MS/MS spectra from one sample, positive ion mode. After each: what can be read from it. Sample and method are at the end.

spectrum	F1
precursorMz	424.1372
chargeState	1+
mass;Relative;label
244.058;999;C11H11NNaO4+
200.068;791;C10H11NNaO2+
424.138;197;C21H23NNaO7+ precursor
222.076;117;C11H12NO4+
121.065;43;C8H9O+
380.144;37;
80.949;27;
Tentative composition C21H23NNaO7+. (p = 0.65). RT 390 s.
Possible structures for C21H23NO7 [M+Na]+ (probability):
CCOC(=O)N1CCc2cc(OC)c(O)cc2C1CC1=CC(=O)C(OC)=CC1=O (17%)
other (83%)

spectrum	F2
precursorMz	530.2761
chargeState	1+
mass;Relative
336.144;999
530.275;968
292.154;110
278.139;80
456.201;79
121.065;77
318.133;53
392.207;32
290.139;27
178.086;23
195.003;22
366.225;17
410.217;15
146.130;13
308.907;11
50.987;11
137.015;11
Low-mass fragments fit 121.065 C8H9O+. Formula candidates: C29H40NO8+ 0.37. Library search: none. RT 390 s.

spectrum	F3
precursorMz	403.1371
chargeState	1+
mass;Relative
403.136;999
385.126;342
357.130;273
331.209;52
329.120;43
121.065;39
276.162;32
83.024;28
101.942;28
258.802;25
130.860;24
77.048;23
Losses from the precursor: H2O to 385.126. Low-mass fragments fit 121.065 C8H9O+, 83.024 C3H3N2O+. Formula candidates: C19H24NaO8+ 0.48; C17H19N6O6+ 0.19. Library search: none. RT 376 s.

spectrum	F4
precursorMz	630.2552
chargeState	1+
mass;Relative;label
432.165;999;C22H26NO8+
376.154;823;C23H22NO4+
270.112;822;C16H16NO3+
121.065;728;C8H9O+
418.164;694;C25H24NO5+
312.123;394;C18H18NO4+
298.108;253;C17H16NO4+
106.066;239;C7H8N+
280.097;196;C17H14NO3+
450.192;191;C26H28NO6+
256.098;148;C15H14NO3+
316.119;144;C17H18NO5+
268.097;120;C16H14NO3+
436.176;113;C25H26NO6+
495.353;82;
358.144;74;C23H20NO3+
538.208;72;C29H32NO9+ (loss of C3H8O3)
628.599;61;
Tentative composition C32H40NO12+. (p = 0.74). RT 380 s.

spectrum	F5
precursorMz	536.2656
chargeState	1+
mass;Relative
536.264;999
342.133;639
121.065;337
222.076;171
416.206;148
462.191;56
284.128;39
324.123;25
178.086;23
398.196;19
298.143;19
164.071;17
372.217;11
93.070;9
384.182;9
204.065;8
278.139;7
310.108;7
Low-mass fragments fit 121.065 C8H9O+. Formula candidates: C31H38NO7+ 0.39. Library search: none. RT 361 s.

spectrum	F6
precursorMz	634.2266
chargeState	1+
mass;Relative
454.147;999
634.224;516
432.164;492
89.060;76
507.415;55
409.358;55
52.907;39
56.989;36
Low-mass fragments fit 89.060 C4H9O2+. Formula candidates: C27H41NO14P+ 0.26; C32H37NNaO11+ 0.16. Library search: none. RT 377 s.

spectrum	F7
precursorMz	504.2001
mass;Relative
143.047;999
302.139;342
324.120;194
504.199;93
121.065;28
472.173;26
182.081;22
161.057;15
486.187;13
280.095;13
Formula candidates: C27H31NNaO7+ 0.49. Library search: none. RT 391 s.

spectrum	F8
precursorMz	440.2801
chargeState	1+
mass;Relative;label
440.280;999;C27H38NO4+ precursor
121.065;216;C8H9O+
115.076;199;C6H11O2+
358.200;122;
59.050;85;C3H7O+
117.091;63;C6H13O2+
284.128;51;C17H18NO3+
164.070;43;C9H10NO2+
320.219;29;
276.866;27;
246.151;26;
272.853;26;
122.069;24;
147.873;23;
Tentative composition C27H38NO4+. (p = 0.64). RT 387 s.
Possible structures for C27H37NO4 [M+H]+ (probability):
COc1ccc(CN(CCC(c2ccccc2OC)C2CCOC(C)(C)C2)C(C)=O)cc1 (29%)
COc1ccc(CN(CCC(c2ccc(OC)cc2)C2CCOC(C)(C)C2)C(C)=O)cc1 (13%)
COc1ccc(CN(CCC2(c3ccccc3OC)CCOC(C(C)C)C2)C(C)=O)cc1 (4%)
other (54%)

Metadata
Source: Osmanthus fragrans
MS platform: Orbitrap Fusion
Sample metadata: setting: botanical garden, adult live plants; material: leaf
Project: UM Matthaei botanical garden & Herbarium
Tags: Plant peptides
